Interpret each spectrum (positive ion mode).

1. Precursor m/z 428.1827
281.1152 / 8 "C13H17N2O5+", 263.1034 / 5 "C13H15N2O4+", 246.0767 / 4 "C13H12NO4+", 235.1089 / 12 "C12H15N2O3+", 217.0993 / 8 "C12H13N2O2+", 175.0883 / 4 "C10H11N2O+", 166.0868 / 14 "C9H12NO2+", 121.0846 / 6, 120.0810 / 100 "C8H10N+", 86.0962 / 4 "C5H12N+"
Interpretation: [M+H]+ of C22H25N3O6; a weak lead is Phe-Asp-Phe, NC(Cc1ccccc1)C(=O)NC(CC(=O)O)C(=O)NC(Cc1ccccc1)C(=O)O or something close to it. Confidence 0.65. Retention time: 189 s.
Candidates for C22H25N3O6 [M+H]+, with the chance of each: Phe-Asp-Phe, NC(Cc1ccccc1)C(=O)NC(CC(=O)O)C(=O)NC(Cc1ccccc1)C(=O)O (0.65); not listed (0.35)

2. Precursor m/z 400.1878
253.1194 / 20 "C12H17N2O4+", 207.1139 / 31 "C11H15N2O2+", 166.0874 / 30 "C9H12NO2+", 162.0893 / 9, 133.9704 / 7, 121.0846 / 9, 120.0812 / 100 "C8H10N+", 103.0542 / 4 "C8H7+"
Interpretation: Likely Phe-Ser-Phe, NC(Cc1ccccc1)C(=O)NC(CO)C(=O)NC(Cc1ccccc1)C(=O)O or a close isomer (C21H25N3O5, [M+H]+). Class: Polypeptides. Confidence 0.76. Retention time: 189 s.
Candidates for C21H25N3O5 [M+H]+, with the chance of each: Phe-Ser-Phe, NC(Cc1ccccc1)C(=O)NC(CO)C(=O)NC(Cc1ccccc1)C(=O)O (0.76); not listed (0.24)

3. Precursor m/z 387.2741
206.1374 / 11, 205.1322 / 100 "C10H18N2NaO+", 197.0845 / 5, 178.1207 / 27 "C9H17NNaO+", 120.0763 / 4 "C3H10N3O2+"
Interpretation: Ion formula probably C20H36N4NaO2+. Confidence 0.78. Retention time: 217 s.

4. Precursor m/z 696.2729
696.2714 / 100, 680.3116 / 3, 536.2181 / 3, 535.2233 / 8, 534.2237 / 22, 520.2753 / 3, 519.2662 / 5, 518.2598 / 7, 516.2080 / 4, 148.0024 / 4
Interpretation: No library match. Tentative formulas, best first: C29H46NO18+ 0.47. Losses from the precursor: C6H10O5 to 534.2237, C6H12O6 to 516.2080. Retention time: 254 s.

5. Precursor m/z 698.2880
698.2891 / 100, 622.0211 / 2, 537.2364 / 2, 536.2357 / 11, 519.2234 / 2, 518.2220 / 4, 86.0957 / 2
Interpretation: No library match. Tentative formulas, best first: C29H48NO18+ 0.11. Losses from the precursor: C6H10O5 to 536.2357, C6H12O6 to 518.2220. Small ions: 86.0957 C5H12N+. Retention time: 271 s.

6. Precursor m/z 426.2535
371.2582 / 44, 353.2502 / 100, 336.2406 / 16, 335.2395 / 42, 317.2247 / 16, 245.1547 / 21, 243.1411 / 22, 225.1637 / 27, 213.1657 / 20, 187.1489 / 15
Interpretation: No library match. No formula scored well. Retention time: 294 s.

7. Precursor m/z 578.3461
578.3444 / 100 "C33H49NNaO6+ (precursor)", 560.3350 / 5 "C33H47NNaO5+ loss of H2O", 559.2392 / 4, 447.2491 / 4 "C27H36NaO4+", 431.2551 / 4 "C27H36NaO3+", 413.2699 / 9
Interpretation: Likely Phe-CA, CC(CCC(=O)NC(Cc1ccccc1)C(=O)O)C1CCC2C3C(O)CC4CC(O)CCC4(C)C3CC(O)C12C or a close isomer (C33H49NO6, [M+Na]+). Class: Steroids and steroid derivatives. Confidence 0.78. Retention time: 333 s.
Candidates for C33H49NO6 [M+Na]+, with the chance of each: Phe-CA, CC(CCC(=O)NC(Cc1ccccc1)C(=O)O)C1CCC2C3C(O)CC4CC(O)CCC4(C)C3CC(O)C12C (0.46); CC(CCC(=O)NCC(=O)OCc1ccccc1)C1CCC2C3C(O)CC4CC(O)CCC4(C)C3CC(O)C12C (0.04); COC(=O)C(NC(=O)CCC(C)C1CCC2C3C(O)CC4CC(O)CCC4(C)C3CC(O)C12C)c1ccccc1 (0.04); not listed (0.46)

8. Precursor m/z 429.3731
397.3131 / 10, 205.1253 / 9, 173.1340 / 4 "C13H17+", 166.0946 / 13, 165.0918 / 100 "C10H13O2+", 163.0755 / 5 "C10H11O2+", 159.1173 / 5 "C12H15+", 137.0961 / 5 "C9H13O+", 107.0851 / 4 "C8H11+", 99.9868 / 5
Interpretation: Likely formula C29H48O2 ([M+H]+, ion C29H49O2+). Class: Prenol lipids. Confidence 0.83. Retention time: 363 s.
Candidates for C29H48O2 [M+H]+, with the chance of each: Cc1c(C)c2c(c(C)c1O)CCC(C)(C=CCC(C)CCCC(C)CCCC(C)C)O2 (0.19); Cc1c(C)c2c(c(C)c1O)CCC(C)(CCCC(C)CCCC(C)CCC1CC1C)O2 (0.05); C=C(C)C(CCC(C)CCCC(C)C)CCC1(C)CCc2c(C)c(O)c(C)c(C)c2O1 (0.04); CCCCCCCCCCCCCC=CCC1(C)CCc2c(C)c(O)c(C)c(C)c2O1 (0.03); not listed (0.69)

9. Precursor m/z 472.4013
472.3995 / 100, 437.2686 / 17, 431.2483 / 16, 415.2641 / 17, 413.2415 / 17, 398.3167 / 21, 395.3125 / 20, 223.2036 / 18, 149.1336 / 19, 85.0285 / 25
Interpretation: Ion formula probably C27H54NO5+. A better scan would help confirm this. Retention time: 363 s.

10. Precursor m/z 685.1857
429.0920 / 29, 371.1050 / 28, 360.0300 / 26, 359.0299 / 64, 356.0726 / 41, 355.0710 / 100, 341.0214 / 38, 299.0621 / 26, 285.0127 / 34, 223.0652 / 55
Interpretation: Reads as siloxane background ion. Confidence 0.95. Retention time: 568 s.

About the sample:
Organism: Acinonyx jubatus
Mass spectrometer: maXis
Preparation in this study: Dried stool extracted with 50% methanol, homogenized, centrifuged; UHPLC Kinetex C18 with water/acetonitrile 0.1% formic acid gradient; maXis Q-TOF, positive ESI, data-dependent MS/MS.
Sample: health: healthy; material: feces
Study: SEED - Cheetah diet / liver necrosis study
Keywords: cheetah, liver, diet, food, fecal
Repository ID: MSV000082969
